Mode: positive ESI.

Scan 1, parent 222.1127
**m 5 to 20%** 91.054 [C7H7+ loss of C5H9NO3], 134.096 [C9H12N+ loss of C3H4O3], 135.044 [C8H7O2+ loss of C4H9NO], 136.076 [C8H10NO+ loss of C4H6O2], 146.060 [C9H8NO+ loss of C3H8O2], 170.027
**s 20 to 50%** 58.066 [C3H8N+ loss of C9H8O3], 84.081 [C5H10N+ loss of C7H6O3], 86.096 [C5H12N+ loss of C7H4O3], 119.049 [C8H7O+ loss of C4H9NO2], 163.039 [C9H7O3+ loss of C3H9N], 178.122 [C11H16NO+ loss of CO2], 204.015
**vs over 50%** 222.112 [precursor]
Identity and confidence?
Best ion formula, uncertain: C12H16NO3+. It comes off at 1.5 min.

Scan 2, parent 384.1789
**s 20 to 50%** 72.081 [C4H10N+], 84.044 [C4H6NO+], 110.071 [C5H8N3+], 116.071 [C5H10NO2+], 129.102 [C6H13N2O+], 130.086 [C6H12NO2+], 202.086 [C12H12NO2+ loss of C5H14N2O5], 219.112 [C12H15N2O2+ loss of C5H11NO5], 244.095 [C14H14NO3+ loss of C3H12N2O4], 265.117 [C13H17N2O4+ loss of C4H9NO3]
**vs over 50%** 70.065 [C4H8N+], 84.081 [C5H10N+], 86.096 [C5H12N+], 307.128 [C15H19N2O5+ loss of C2H7NO2]
Best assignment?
Best ion formula, uncertain: C17H26N3O7+. It comes off at 1.5 min.

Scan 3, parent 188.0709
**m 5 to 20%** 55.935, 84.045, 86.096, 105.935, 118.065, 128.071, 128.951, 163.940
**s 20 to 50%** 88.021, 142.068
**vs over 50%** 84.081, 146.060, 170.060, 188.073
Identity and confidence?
Ion formula C8H14NO2S+; adduct and structure open. Possibly formed in the source. It comes off at 1.5 min.

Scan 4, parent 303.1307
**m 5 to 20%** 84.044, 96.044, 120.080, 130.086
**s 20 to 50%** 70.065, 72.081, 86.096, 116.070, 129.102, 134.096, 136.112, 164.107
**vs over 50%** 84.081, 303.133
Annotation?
Fragments with one fitting formula: 136.112 C9H14N+, 134.096 C9H12N+, 120.080 C8H10N+, 116.070 C5H10NO2+, 86.096 C5H12N+, 84.081 C5H10N+, 84.044 C4H6NO+, 72.081 C4H10N+, 70.065 C4H8N+. Commonly read as 120.080 (phenylalanine immonium), 86.096 (leucine or isoleucine immonium), 84.081 (lysine or pipecolate immonium), though other structures fit. Ranked ion formulas (unconfirmed): C11H19N4O6+ (score 0.39, explains 94%). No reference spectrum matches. It comes off at 1.5 min.

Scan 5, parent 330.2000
**m 5 to 20%** 74.060 [C3H8NO+], 84.045 [C4H6NO+], 130.086 [C6H12NO2+], 159.102 [C8H15O3+ loss of C7H13N3O2], 229.154 [C11H21N2O3+ loss of C4H7NO2]
**s 20 to 50%** 72.081 [C4H10N+], 129.102 [C6H13N2O+], 285.107, 297.154
**vs over 50%** 70.065 [C4H8N+], 84.081 [C5H10N+], 86.096 [C5H12N+], 116.071 [C5H10NO2+], 187.144 [C9H19N2O2+ loss of C6H9NO3]
What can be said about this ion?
C15H28N3O5+; most likely C15H27N3O5 as [M+H]+. No structure assigned. Likely class: Carboxylic acids and derivatives. It comes off at 1.5 min.
Possible structures for C15H27N3O5 [M+H]+ (probability): Thr-Ile-Pro, CCC(C)C(NC(=O)C(N)C(C)O)C(=O)N1CCCC1C(=O)O, p=0.10; Thr-Leu-Pro, CC(C)CC(NC(=O)C(N)C(C)O)C(=O)N1CCCC1C(=O)O, p=0.07; none of these, p=0.83

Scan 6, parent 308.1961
**m 5 to 20%** 55.055 [C4H7+], 84.044 [C4H6NO+], 101.060 [C5H9O2+], 110.071 [C5H8N3+ loss of C11H18O3], 120.081 [C8H10N+ loss of C8H16N2O3], 129.102 [C6H13N2O+ loss of C10H13NO2], 130.086 [C6H12NO2+ loss of C10H14N2O], 191.118 [C11H15N2O+ loss of C5H11NO2]
**s 20 to 50%** 72.081 [C4H10N+], 116.071 [C5H10NO2+ loss of C11H16N2O]
**vs over 50%** 70.065 [C4H8N+], 84.081 [C5H10N+], 86.096 [C5H12N+], 308.195 [precursor]
Which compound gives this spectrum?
Best ion formula, uncertain: C16H26N3O3+. It comes off at 1.5 min.

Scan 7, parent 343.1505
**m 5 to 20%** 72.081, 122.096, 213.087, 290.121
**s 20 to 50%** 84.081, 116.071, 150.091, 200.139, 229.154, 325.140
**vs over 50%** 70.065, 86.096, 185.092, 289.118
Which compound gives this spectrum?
Neutral losses: H2O to 325.140, 3 H2O to 289.118. Fragments with one fitting formula: 122.096 C8H12N+, 116.071 C5H10NO2+, 86.096 C5H12N+, 84.081 C5H10N+, 72.081 C4H10N+, 70.065 C4H8N+. Commonly read as 86.096 (leucine or isoleucine immonium), 84.081 (lysine or pipecolate immonium), 70.065 (proline immonium), though other structures fit. No formula scored well. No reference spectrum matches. It comes off at 1.5 min.

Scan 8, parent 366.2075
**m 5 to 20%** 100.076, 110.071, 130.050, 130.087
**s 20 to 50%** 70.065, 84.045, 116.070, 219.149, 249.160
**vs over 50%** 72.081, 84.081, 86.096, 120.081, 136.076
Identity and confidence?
Fragments with one fitting formula: 130.087 C6H12NO2+, 130.050 C5H8NO3+, 120.081 C8H10N+, 116.070 C5H10NO2+, 86.096 C5H12N+, 84.081 C5H10N+, 84.045 C4H6NO+, 72.081 C4H10N+, 70.065 C4H8N+. Commonly read as 120.081 (phenylalanine immonium), 86.096 (leucine or isoleucine immonium), 84.081 (lysine or pipecolate immonium), though other structures fit. Ranked ion formulas (unconfirmed): C15H32N3O5S+ (score 0.19, explains 97%). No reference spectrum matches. It comes off at 1.6 min.

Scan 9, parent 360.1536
**m 5 to 20%** 154.065 [C11H8N+], 343.186
**s 20 to 50%** 70.065 [C4H8N+], 72.081 [C4H10N+], 84.081 [C5H10N+], 86.096 [C5H12N+], 116.071 [C5H10NO2+], 145.076 [C9H9N2+], 307.164, 314.149 [C17H20N3O3+ loss of CH2O2], 325.175
**vs over 50%** 171.092 [C11H11N2+ loss of C7H11NO5], 200.128 [C10H18NO3+ loss of C8H4N2O2], 215.081 [C12H11N2O2+ loss of C6H11NO3]
What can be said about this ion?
C18H22N3O5+; most likely C18H21N3O5 as [M+H]+. No structure assigned. It comes off at 1.6 min.
Possible structures for C18H21N3O5 [M+H]+ (probability): CC(C)C(NC(=O)C1Cc2c([nH]c3ccccc23)C(C(=O)O)N1)C(=O)O (in silico), p=0.10; none of these, p=0.90

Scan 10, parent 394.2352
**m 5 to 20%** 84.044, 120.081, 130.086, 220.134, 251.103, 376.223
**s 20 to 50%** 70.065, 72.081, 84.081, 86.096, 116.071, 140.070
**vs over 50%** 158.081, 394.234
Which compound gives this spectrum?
Neutral losses: H2O to 376.223. Fragments with one fitting formula: 120.081 C8H10N+, 116.071 C5H10NO2+, 86.096 C5H12N+, 84.081 C5H10N+, 84.044 C4H6NO+, 72.081 C4H10N+, 70.065 C4H8N+. Commonly read as 120.081 (phenylalanine immonium), 86.096 (leucine or isoleucine immonium), 84.081 (lysine or pipecolate immonium), though other structures fit. Ranked ion formulas (unconfirmed): C20H32N3O5+ (score 0.14, explains 100%). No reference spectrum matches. It comes off at 1.6 min.

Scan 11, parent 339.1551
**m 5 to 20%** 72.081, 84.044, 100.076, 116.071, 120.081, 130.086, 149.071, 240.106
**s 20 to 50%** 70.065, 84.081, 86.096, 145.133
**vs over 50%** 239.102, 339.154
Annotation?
Ranked ion formulas (unconfirmed): C16H23N2O6+ (score 0.75, explains 92%). If right, neutral C16H22N2O6, [M+H]+. Under C16H23N2O6+: assigned ions: 239.102 C11H15N2O4+, 149.071 C8H9N2O+, 145.133 C7H17N2O+, 130.086 C6H12NO2+, 120.081 C8H10N+, 116.071 C5H10NO2+, 100.076 C5H10NO+, 86.096 C5H12N+, 84.081 C5H10N+, 84.044 C4H6NO+, 72.081 C4H10N+, 70.065 C4H8N+. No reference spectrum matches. It comes off at 1.6 min.

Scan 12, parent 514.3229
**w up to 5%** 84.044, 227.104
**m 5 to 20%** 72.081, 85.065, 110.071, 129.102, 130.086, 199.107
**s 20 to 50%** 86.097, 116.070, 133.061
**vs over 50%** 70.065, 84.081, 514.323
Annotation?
Fragments with one fitting formula: 116.070 C5H10NO2+, 110.071 C5H8N3+, 86.097 C5H12N+, 84.081 C5H10N+, 84.044 C4H6NO+, 72.081 C4H10N+, 70.065 C4H8N+. Commonly read as 110.071 (histidine immonium), 86.097 (leucine or isoleucine immonium), 84.081 (lysine or pipecolate immonium), though other structures fit. Ranked ion formulas (unconfirmed): C24H44N5O7+ (score 0.08, explains 100%). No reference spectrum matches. It comes off at 1.6 min.

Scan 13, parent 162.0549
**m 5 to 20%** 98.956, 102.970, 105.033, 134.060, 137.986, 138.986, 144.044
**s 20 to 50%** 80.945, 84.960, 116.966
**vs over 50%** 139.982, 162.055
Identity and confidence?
Probably not a sample metabolite as such: magnesium adduct ion, MgC3H12N3OS+. It comes off at 1.6 min.

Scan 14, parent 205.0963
**m 5 to 20%** 126.055 [C6H8NO2+ loss of C5H5N], 138.055 [C7H8NO2+ loss of C4H5N], 139.982, 144.081 [C10H10N+ loss of CH3NO2], 147.080 [C10H11O+ loss of CH2N2O], 163.940
**s 20 to 50%** 60.045 [C2H6NO+ loss of C9H7NO], 84.081 [C5H10N+ loss of C6H3NO2], 118.086, 158.118
**vs over 50%** 72.081, 146.060 [C9H8NO+ loss of C2H5NO], 178.050, 188.070 [C11H10NO2+ loss of NH3]
Identity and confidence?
Likely Tryptophan, NC(Cc1c[nH]c2ccccc12)C(=O)O (C11H12N2O2, [M+H]+). Likely class: Indoles and derivatives. It comes off at 1.6 min.
Possible structures for C11H12N2O2 [M+H]+ (probability): Tryptophan, NC(Cc1c[nH]c2ccccc12)C(=O)O, p=0.80; none of these, p=0.20

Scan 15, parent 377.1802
**s 20 to 50%** 70.029 [C3H4NO+], 72.081 [C4H10N+], 84.044 [C4H6NO+], 104.053, 110.071 [C5H8N3+], 120.081 [C8H10N+], 129.102 [C6H13N2O+], 136.075 [C8H10NO+], 188.070 [C11H10NO2+ loss of C7H15N3O3], 215.138 [C10H19N2O3+ loss of C8H6N2O2]
**vs over 50%** 70.065 [C4H8N+], 84.081 [C5H10N+], 86.097 [C5H12N+], 116.071 [C5H10NO2+]
Best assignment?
Best ion formula, uncertain: C18H25N4O5+. This ion alone may not settle the call. It comes off at 1.6 min.

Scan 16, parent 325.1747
**m 5 to 20%** 55.055 [C4H7+], 72.081 [C4H10N+], 86.096 [C5H12N+], 101.060 [C5H9O2+], 116.071 [C5H10NO2+], 130.086 [C6H12NO2+ loss of C10H13NO3], 199.070 [C8H11N2O4+ loss of C8H14O], 208.116, 225.123 [C11H17N2O3+ loss of C5H8O2], 306.205
**s 20 to 50%** 70.065 [C4H8N+], 84.081 [C5H10N+], 207.113 [C11H15N2O2+ loss of C5H10O3]
**vs over 50%** 325.175 [precursor]
What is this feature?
Ion formula C16H25N2O5+; adduct and structure open. This scan alone may not settle the call. It comes off at 1.6 min.

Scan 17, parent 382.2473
**s 20 to 50%** 72.081 [C4H10N+], 84.044 [C4H6NO+], 116.071 [C5H10NO2+], 129.102 [C6H13N2O+], 130.086 [C6H12NO2+], 178.134 [C10H16N3+], 251.150 [C12H19N4O2+ loss of C6H13NO2], 364.188, 382.242 [precursor]
**vs over 50%** 70.065 [C4H8N+], 84.081 [C5H10N+], 86.096 [C5H12N+], 110.071 [C5H8N3+], 223.155 [C11H19N4O+ loss of C7H13NO3]
Identity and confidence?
Best ion formula, uncertain: C18H32N5O4+. It comes off at 1.6 min.
Possible structures for C18H31N5O4 [M+H]+ (probability): CC(C)CC(N)C(=O)NC(Cc1cnc[nH]1)C(=O)NC(CC(C)C)C(=O)O, p=0.15; CC(C)CC(NC(=O)C(CC(C)C)NC(=O)C(N)Cc1cnc[nH]1)C(=O)O, p=0.06; CCC(C)C(NC(=O)C(Cc1cnc[nH]1)NC(=O)C(N)CC(C)C)C(=O)O, p=0.03; CCC(C)C(NC(=O)C(N)Cc1cnc[nH]1)C(=O)NC(CC(C)C)C(=O)O, p=0.03; none of these, p=0.73

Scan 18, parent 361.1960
**m 5 to 20%** 110.071, 120.080 [C8H10N+], 136.076 [C8H10NO+], 199.180 [C11H23N2O+ loss of C5H6O6], 200.128 [C10H18NO3+ loss of C6H11NO4], 215.139 [C10H19N2O3+ loss of C6H10O4]
**s 20 to 50%** 72.081 [C4H10N+], 84.045 [C4H6NO+], 116.070 [C5H10NO2+], 129.102 [C6H13N2O+], 130.086 [C6H12NO2+]
**vs over 50%** 70.065 [C4H8N+], 84.081 [C5H10N+], 86.096 [C5H12N+]
Annotation?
C16H29N2O7+; most likely C16H28N2O7 as [M+H]+. No structure assigned. Likely class: Carboxylic acids and derivatives. This scan alone may not settle the call. It comes off at 1.6 min.

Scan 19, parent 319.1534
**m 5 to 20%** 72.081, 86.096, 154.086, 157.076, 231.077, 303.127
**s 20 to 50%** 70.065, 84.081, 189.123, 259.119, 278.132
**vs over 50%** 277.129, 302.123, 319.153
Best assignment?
Fragments with one fitting formula: 157.076 C10H9N2+, 86.096 C5H12N+, 84.081 C5H10N+, 72.081 C4H10N+, 70.065 C4H8N+. Commonly read as 86.096 (leucine or isoleucine immonium), 84.081 (lysine or pipecolate immonium), 70.065 (proline immonium), though other structures fit. No formula scored well. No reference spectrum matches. It comes off at 1.6 min.

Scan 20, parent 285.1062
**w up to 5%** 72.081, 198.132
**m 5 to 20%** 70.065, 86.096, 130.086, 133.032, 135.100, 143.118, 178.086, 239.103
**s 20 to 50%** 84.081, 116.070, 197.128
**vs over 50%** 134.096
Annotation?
Ranked ion formulas (unconfirmed): C12H17N2O6+ (score 0.51, explains 87%). If right, neutral C12H16N2O6, [M+H]+. Under C12H17N2O6+: peaks explained: 239.103 C11H15N2O4+, 197.128 C10H17N2O2+, 178.086 C10H12NO2+, 134.096 C9H12N+, 130.086 C6H12NO2+, 116.070 C5H10NO2+, 86.096 C5H12N+, 84.081 C5H10N+, 72.081 C4H10N+, 70.065 C4H8N+. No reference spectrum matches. It comes off at 1.7 min.

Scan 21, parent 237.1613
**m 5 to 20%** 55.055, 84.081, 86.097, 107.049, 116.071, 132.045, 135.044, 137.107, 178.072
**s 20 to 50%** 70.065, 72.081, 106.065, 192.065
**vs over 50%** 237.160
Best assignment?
Fragments with one fitting formula: 137.107 C8H13N2+, 116.071 C5H10NO2+, 106.065 C7H8N+, 86.097 C5H12N+, 84.081 C5H10N+, 72.081 C4H10N+, 70.065 C4H8N+, 55.055 C4H7+. Commonly read as 86.097 (leucine or isoleucine immonium), 84.081 (lysine or pipecolate immonium), 70.065 (proline immonium), though other structures fit. No formula scored well. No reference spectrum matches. It comes off at 1.7 min.

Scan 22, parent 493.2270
**m 5 to 20%** 56.050 [C3H6N+], 70.029 [C3H4NO+], 130.050 [C5H8NO3+], 136.075 [C8H10NO+]
**s 20 to 50%** 74.060 [C3H8NO+], 84.044 [C4H6NO+], 110.071 [C5H8N3+], 129.102 [C6H13N2O+], 130.086 [C6H12NO2+]
**vs over 50%** 70.065 [C4H8N+], 72.081 [C4H10N+], 84.081 [C5H10N+], 86.097 [C5H12N+], 116.071 [C5H10NO2+]
What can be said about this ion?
Best ion formula, uncertain: C21H34N4NaO8+. This ion alone may not settle the call. It comes off at 1.7 min.

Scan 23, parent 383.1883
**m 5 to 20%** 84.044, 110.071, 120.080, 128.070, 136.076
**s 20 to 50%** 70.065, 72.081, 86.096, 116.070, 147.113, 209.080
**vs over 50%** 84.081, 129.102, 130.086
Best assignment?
Fragments with one fitting formula: 147.113 C6H15N2O2+, 120.080 C8H10N+, 116.070 C5H10NO2+, 86.096 C5H12N+, 84.081 C5H10N+, 84.044 C4H6NO+, 72.081 C4H10N+, 70.065 C4H8N+. Commonly read as 86.096 (leucine or isoleucine immonium), 84.081 (lysine or pipecolate immonium), 70.065 (proline immonium), though other structures fit. No formula scored well. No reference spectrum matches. It comes off at 1.7 min.

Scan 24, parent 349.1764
**m 5 to 20%** 84.045 [C4H6NO+], 110.071, 120.081 [C8H10N+], 129.102 [C6H13N2O+], 130.086 [C6H12NO2+], 173.128 [C8H17N2O2+ loss of C10H8O3], 331.127, 332.110
**s 20 to 50%** 72.081 [C4H10N+], 116.070 [C5H10NO2+]
**vs over 50%** 70.065 [C4H8N+], 84.081 [C5H10N+], 86.096 [C5H12N+], 349.176 [precursor]
Best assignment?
Best ion formula, uncertain: C18H25N2O5+. This ion alone may not settle the call. It comes off at 1.7 min.

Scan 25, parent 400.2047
**m 5 to 20%** 84.044 [C4H6NO+], 129.102 [C6H13N2O+], 156.077 [C6H10N3O2+], 173.092 [C7H13N2O3+], 354.200 [C17H28N3O5+ loss of CH2O2]
**s 20 to 50%** 72.081 [C4H10N+], 110.071 [C5H8N3+], 116.070 [C5H10NO2+], 187.108 [C8H15N2O3+], 229.154 [C11H21N2O3+ loss of C7H9NO4], 400.208 [precursor]
**vs over 50%** 70.065 [C4H8N+], 84.081 [C5H10N+], 86.096 [C5H12N+]
What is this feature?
Best ion formula, uncertain: C18H30N3O7+. This ion alone may not settle the call. It comes off at 1.7 min.

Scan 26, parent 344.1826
**m 5 to 20%** 120.081 [C8H10N+], 129.102 [C6H13N2O+], 186.123 [C8H16N3O2+ loss of C7H10O4], 200.139 [C9H18N3O2+ loss of C6H8O4], 213.051 [C8H9N2O5+ loss of C7H17NO], 229.155 [C11H21N2O3+ loss of C4H5NO3]
**s 20 to 50%** 72.081 [C4H10N+], 84.081 [C5H10N+], 185.092 [C8H13N2O3+ loss of C7H13NO3], 195.040, 201.123 [C9H17N2O3+ loss of C6H9NO3]
**vs over 50%** 70.065 [C4H8N+], 86.096 [C5H12N+], 116.071 [C5H10NO2+]
Annotation?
Best ion formula, uncertain: C15H26N3O6+. This ion alone may not settle the call. It comes off at 1.7 min.

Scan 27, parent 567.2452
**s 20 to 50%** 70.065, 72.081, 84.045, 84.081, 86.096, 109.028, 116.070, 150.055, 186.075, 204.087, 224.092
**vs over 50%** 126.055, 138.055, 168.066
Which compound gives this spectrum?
Fragments with one fitting formula: 116.070 C5H10NO2+, 86.096 C5H12N+, 84.081 C5H10N+, 84.045 C4H6NO+, 72.081 C4H10N+, 70.065 C4H8N+. Commonly read as 86.096 (leucine or isoleucine immonium), 84.081 (lysine or pipecolate immonium), 84.045 (glutamate or glutamine fragment), though other structures fit. No formula scored well. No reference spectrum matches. It comes off at 1.7 min.

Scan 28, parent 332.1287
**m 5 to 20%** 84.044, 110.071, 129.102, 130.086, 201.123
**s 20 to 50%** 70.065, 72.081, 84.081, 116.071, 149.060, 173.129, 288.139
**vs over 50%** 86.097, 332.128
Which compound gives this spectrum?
Neutral losses: CO2 to 288.139. Fragments with one fitting formula: 116.071 C5H10NO2+, 86.097 C5H12N+, 84.081 C5H10N+, 84.044 C4H6NO+, 72.081 C4H10N+, 70.065 C4H8N+. Commonly read as 86.097 (leucine or isoleucine immonium), 84.081 (lysine or pipecolate immonium), 84.044 (glutamate or glutamine fragment), though other structures fit. No formula scored well. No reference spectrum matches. It comes off at 1.7 min.

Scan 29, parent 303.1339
**m 5 to 20%** 116.070 [C5H10NO2+ loss of C11H9NO2], 129.102 [C6H13N2O+ loss of C10H6O3], 268.026, 286.037, 286.127
**s 20 to 50%** 70.065 [C4H8N+], 72.081 [C4H10N+], 84.081 [C5H10N+], 157.134, 244.027
**vs over 50%** 86.096 [C5H12N+], 195.091 [C13H11N2+ loss of C3H8O4], 285.123 [C16H17N2O3+ loss of H2O], 303.133 [precursor]
Annotation?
Tentatively Aspergillspin B, OCC(O)C(O)CC(O)c1nccc2c1[nH]c1ccccc12 (C16H18N2O4, [M+H]+). This scan alone may not settle the call. It comes off at 1.7 min.
Possible structures for C16H18N2O4 [M+H]+ (probability): Aspergillspin B, OCC(O)C(O)CC(O)c1nccc2c1[nH]c1ccccc12, p=0.63; none of these, p=0.37

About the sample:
Sample origin: Mus musculus
Instrument: Q Exactive
Preparation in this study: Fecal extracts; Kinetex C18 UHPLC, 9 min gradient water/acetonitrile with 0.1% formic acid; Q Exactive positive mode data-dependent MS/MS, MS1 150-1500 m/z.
Method: C18 UHPLC, Q Exactive, positive mode
Strain: C57BL/6N
Material: feces
Dataset: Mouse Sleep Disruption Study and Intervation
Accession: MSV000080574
